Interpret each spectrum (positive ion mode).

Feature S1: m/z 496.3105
very strong [above 60% of base peak]	398.343 [C27H44NO+ (loss of H2O4S)] 416.354 [C27H46NO2+ (loss of SO3)] 496.310 [C27H46NO5S+ (precursor)]
strong [25-60%]	399.347 417.357
weak [below 5%]	400.348 414.337 418.361 494.293
-> Tentative composition C27H46NO5S+. Observed at 275 s.
Structure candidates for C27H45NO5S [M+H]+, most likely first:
- CC(C)CCCC(C)C1CCC2C3CC(=NO)C4=CC(OS(=O)(=O)O)CCC4(C)C3CCC12C 0.10
- CC1CCC2C(C)C3CCC4C(CC5C4CC(O)C4CC(OS(=O)(=O)O)CCC45C)C3CN2C1 (in silico) 0.05
- other 0.85

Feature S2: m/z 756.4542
very strong [above 60% of base peak]	414.338 [C27H44NO2+]
strong [25-60%]	415.342
medium [5-25%]	397.312 398.315 416.345 756.454 [C39H66NO13+ (precursor)]
weak [below 5%]	215.180 232.207 396.327 432.349 594.402
-> Ion C39H66NO13+, likely [M+H]+ of C39H65NO13; structure open. Observed at 265 s.

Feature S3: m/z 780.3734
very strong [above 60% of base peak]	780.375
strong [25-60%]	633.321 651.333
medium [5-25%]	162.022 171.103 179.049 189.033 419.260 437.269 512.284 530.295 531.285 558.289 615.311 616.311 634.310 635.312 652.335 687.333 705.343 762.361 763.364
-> Precursor loses H2O to 762.361. No formula scored well. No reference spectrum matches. Observed at 273 s.

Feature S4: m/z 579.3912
very strong [above 60% of base peak]	273.222 [C19H29O+]
strong [25-60%]	255.212 274.225
medium [5-25%]	97.064 [C6H9O+] 109.099 115.076 [C6H11O2+] 147.119 161.132 [C12H17+] 207.064 271.207 [C19H27O+] 272.204 417.342 418.340
weak [below 5%]	135.115 167.106 [C10H15O2+] 203.187 256.217
-> [M+H]+ of C33H54O8; probably Timosaponin a1, CC1CCC2(OC1)OC1CC3C4CCC5CC(OC6OC(CO)C(O)C(O)C6O)CCC5(C)C4CCC3(C)C1C2C or a near isomer. Observed at 270 s.
Structure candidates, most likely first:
- Timosaponin a1, CC1CCC2(OC1)OC1CC3C4CCC5CC(OC6OC(CO)C(O)C(O)C6O)CCC5(C)C4CCC3(C)C1C2C as [M+H]+ 0.20
- Asparagoside B, CC(CCC1(O)OC2CC3C4CCC5CC(O)CCC5(C)C4CCC3(C)C2C1C)COC1OC(CO)C(O)C(O)C1O as [M+H-H2O]+ 0.07
- other 0.73

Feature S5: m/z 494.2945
very strong [above 60% of base peak]	398.343 [C27H44NO+ (loss of O4S)] 416.353
strong [25-60%]	414.338 [C27H44NO2+ (loss of SO3)] 494.295 [C27H44NO5S+ (precursor)]
medium [5-25%]	396.326 [C27H42NO+ (loss of H2O4S)] 399.342 415.339 417.359
weak [below 5%]	397.336
-> Tentative composition C27H44NO5S+. Observed at 271 s.

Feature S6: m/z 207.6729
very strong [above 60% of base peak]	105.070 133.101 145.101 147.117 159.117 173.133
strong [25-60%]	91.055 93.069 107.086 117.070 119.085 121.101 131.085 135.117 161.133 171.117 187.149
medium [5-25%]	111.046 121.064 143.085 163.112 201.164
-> No formula scored well. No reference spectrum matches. Observed at 265 s.

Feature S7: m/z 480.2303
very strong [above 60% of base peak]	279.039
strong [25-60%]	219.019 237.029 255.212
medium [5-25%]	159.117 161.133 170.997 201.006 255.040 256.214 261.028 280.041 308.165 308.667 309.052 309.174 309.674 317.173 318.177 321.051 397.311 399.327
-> Fragments with one fitting formula: 161.133 C12H17+, 159.117 C12H15+. No formula scored well. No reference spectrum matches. Observed at 277 s.

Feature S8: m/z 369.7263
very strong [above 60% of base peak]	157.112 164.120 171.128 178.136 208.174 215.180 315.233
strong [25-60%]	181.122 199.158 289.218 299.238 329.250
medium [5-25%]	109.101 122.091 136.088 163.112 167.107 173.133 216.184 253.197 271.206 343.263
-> Fragments with one fitting formula: 167.107 C10H15O2+, 163.112 C11H15O+, 109.101 C8H13+. No formula scored well. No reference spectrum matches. Observed at 265 s.

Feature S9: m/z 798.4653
very strong [above 60% of base peak]	289.217 [C19H29O2+]
strong [25-60%]	474.359 [C29H48NO4+]
medium [5-25%]	114.091 [C6H12NO+] 145.051 161.133 [C12H17+] 186.150 [C10H20NO2+] 253.196 [C19H25+] 271.207 [C19H27O+] 290.221 451.271 456.348 [C29H46NO3+] 475.362 798.464 [C41H68NO14+ (precursor)]
weak [below 5%]	85.028 127.039 163.060 272.210 291.223 457.351 613.323 [C31H49O12+] 636.412 796.370
-> Ion C41H68NO14+, likely [M+H]+ of C41H67NO14; structure open. Observed at 273 s.

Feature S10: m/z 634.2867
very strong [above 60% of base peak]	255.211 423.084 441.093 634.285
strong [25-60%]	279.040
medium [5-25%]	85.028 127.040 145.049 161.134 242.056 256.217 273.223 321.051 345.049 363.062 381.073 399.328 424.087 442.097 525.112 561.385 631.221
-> Fragments with one fitting formula: 85.028 C4H5O2+. No formula scored well. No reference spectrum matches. Observed at 270 s.

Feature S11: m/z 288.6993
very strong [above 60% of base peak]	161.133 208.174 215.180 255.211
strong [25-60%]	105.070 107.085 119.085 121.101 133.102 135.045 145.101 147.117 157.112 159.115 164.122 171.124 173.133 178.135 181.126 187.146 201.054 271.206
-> No formula scored well. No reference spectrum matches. Observed at 267 s.

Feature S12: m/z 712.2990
very strong [above 60% of base peak]	221.082 [C12H13O4+]
medium [5-25%]	177.054 [C10H9O3+] 207.066 209.082 222.085 653.223 [C34H37O13+ (loss of C3H9N)] 712.298 [C37H46NO13+ (precursor)]
weak [below 5%]	119.049 175.037 191.076 208.070 210.086 223.085 289.218 407.290 433.151 474.358 617.380 654.233
-> Tentative composition C37H46NO13+. Observed at 274 s.

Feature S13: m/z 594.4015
very strong [above 60% of base peak]	397.312 [C27H41O2+]
strong [25-60%]	398.315
medium [5-25%]	255.212 299.238 399.323 594.401 [C33H56NO8+ (precursor)]
weak [below 5%]	125.096 127.039 167.107 181.123 215.181 253.196 256.214 271.206 285.259 300.242 313.253 379.301 380.306 381.316 400.329 414.339
-> Tentative composition C33H56NO8+. Observed at 267 s.

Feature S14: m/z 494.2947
very strong [above 60% of base peak]	414.338 [C27H44NO2+ (loss of SO3)] 494.295 [C27H44NO5S+ (precursor)]
strong [25-60%]	396.327 [C27H42NO+ (loss of H2O4S)] 415.341
medium [5-25%]	397.332 416.346
weak [below 5%]	398.335
-> Ion C27H44NO5S+, likely [M+H]+ of C27H43NO5S; structure open. Observed at 268 s.

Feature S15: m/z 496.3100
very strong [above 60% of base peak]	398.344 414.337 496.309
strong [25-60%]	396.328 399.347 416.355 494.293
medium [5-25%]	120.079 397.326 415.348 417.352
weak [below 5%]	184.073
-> Tentative composition C27H46NO5S+. Observed at 272 s.

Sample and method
Source given for the study: food metagenome
MS platform: maXis
Sample metadata: material: Tomatoes_green_raw; setting: solid material, frozen; food category: food_source_plant; method: C18 reverse phase UHPLC, ESI positive, Bruker maXis impact HD; extract: ethanol-water (19:1)
Data set: GFOP - Food - Beverage - Data set 1
